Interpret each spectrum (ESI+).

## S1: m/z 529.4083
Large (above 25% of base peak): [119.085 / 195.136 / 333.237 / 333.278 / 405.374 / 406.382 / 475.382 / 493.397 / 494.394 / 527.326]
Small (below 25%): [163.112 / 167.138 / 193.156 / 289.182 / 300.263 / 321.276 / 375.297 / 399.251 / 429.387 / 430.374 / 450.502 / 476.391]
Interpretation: Ion formula probably C30H57O7+. This scan alone may not settle the call. Some main peaks are unassigned, so the spectrum may be mixed. It comes off at 8.7 min.

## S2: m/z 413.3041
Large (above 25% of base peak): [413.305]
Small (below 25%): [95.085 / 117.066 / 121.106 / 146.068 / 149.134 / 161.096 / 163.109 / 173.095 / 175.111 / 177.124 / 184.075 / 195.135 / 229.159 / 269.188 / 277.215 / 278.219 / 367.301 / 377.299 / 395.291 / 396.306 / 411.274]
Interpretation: Neutral losses: H2O to 395.291. Low-mass fragments fit 117.066 C4H9N2O2+, 95.085 C7H11+. It comes off at 8.8 min.

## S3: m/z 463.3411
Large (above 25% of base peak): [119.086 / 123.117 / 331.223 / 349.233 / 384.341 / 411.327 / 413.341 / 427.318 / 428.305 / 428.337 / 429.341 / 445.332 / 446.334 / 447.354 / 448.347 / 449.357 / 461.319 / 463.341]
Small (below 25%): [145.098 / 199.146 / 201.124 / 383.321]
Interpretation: Neutral losses: 2 H2O to 427.318. Fragment formulas: 427.318 C28H43O3+, 123.117 C9H15+, 119.086 C9H11+. Ion formula probably C28H47O5+. Some main peaks are unassigned, so the spectrum may be mixed. It comes off at 8.8 min.

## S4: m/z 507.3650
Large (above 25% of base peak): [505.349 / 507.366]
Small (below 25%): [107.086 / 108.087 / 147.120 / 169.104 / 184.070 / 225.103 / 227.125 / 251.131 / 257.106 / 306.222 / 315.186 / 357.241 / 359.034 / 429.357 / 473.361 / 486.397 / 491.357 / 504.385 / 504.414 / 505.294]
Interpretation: Ion formula probably C30H51O6+. This scan alone may not settle the call. It comes off at 8.9 min.

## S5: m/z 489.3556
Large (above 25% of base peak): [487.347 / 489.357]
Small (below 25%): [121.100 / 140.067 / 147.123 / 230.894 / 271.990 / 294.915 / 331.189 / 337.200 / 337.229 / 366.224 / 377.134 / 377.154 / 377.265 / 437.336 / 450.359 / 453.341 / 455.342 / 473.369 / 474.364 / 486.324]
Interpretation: Ion formula probably C30H49O5+. This scan alone may not settle the call. It comes off at 8.9 min.

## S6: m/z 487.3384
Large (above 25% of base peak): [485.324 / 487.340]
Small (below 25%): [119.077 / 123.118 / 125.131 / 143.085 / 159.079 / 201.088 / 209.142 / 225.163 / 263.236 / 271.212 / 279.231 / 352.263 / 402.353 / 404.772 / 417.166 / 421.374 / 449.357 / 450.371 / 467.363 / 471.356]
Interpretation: Ion formula probably C28H48NaO5+. This ion alone may not settle the call. It comes off at 8.9 min.

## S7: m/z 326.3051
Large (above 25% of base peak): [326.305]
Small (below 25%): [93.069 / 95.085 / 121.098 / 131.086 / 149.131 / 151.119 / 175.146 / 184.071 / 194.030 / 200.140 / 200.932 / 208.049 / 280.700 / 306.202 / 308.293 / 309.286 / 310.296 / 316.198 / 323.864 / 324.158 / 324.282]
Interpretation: Neutral losses: H2O to 308.293. Low-mass fragments fit 95.085 C7H11+, 93.069 C7H9+. It comes off at 9.0 min.

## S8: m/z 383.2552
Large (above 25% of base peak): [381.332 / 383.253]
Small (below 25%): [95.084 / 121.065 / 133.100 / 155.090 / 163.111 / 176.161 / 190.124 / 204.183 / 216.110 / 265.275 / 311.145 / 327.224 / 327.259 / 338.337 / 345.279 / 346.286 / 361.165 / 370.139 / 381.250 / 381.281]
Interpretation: Low-mass fragments fit 133.100 C10H13+, 121.065 C8H9O+. It comes off at 9.1 min.

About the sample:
Sample origin: Homo sapiens
Mass spectrometer: maXis 4G
Preparation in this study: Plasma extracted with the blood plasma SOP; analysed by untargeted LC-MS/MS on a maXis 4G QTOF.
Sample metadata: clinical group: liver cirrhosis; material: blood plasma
Title: Nobel twin study blood plasma
Tags: blood, serum, twins, NAFLD, Cirrhosis
